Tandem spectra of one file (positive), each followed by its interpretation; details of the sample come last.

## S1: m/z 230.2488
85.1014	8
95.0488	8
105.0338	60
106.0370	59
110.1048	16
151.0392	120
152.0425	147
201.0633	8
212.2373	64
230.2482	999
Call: Neutral losses: H2O to 212.2373. By mass alone: 85.1014 C6H13+. Eluted at 326 s.

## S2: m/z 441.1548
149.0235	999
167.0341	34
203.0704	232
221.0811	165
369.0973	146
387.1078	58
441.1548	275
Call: Tentative composition C24H25O8+. Class: Benzene and substituted derivatives. Estimated probability 0.88. Eluted at 347 s.

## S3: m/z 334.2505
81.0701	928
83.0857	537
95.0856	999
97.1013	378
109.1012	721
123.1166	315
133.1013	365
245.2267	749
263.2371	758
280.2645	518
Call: By mass alone: 109.1012 C8H13+, 97.1013 C7H13+, 95.0856 C7H11+, 83.0857 C6H11+, 81.0701 C6H9+. Eluted at 362 s.

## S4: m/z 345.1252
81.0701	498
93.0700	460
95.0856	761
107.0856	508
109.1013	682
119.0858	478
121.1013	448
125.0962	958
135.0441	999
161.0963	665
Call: Candidate ion formulas, none certain: C19H22O4P+ 0.77; C18H18FN2O4+ 0.09; C20H22ClO3+ 0.08. The first would be C19H21O4P as [M+H]+. By mass alone: 119.0858 C9H11+, 109.1013 C8H13+, 107.0856 C8H11+, 95.0856 C7H11+, 81.0701 C6H9+. Eluted at 379 s.

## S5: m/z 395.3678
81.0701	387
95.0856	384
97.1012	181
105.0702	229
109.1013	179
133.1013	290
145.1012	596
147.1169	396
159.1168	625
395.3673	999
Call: Ion C29H47+, likely [M+H-2H2O]+ of C29H50O2; structure open. Class: Steroids and steroid derivatives. Estimated probability 0.84. Eluted at 541 s.

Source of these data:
Species named by the depositors: Homo sapiens
Acquired on: Q Exactive
Preparation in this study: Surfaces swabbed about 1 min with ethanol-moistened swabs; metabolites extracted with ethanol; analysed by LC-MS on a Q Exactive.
Setting: house
Material: surface swab
Extract: ethanol
Study: Homechem LCMS data
Accession: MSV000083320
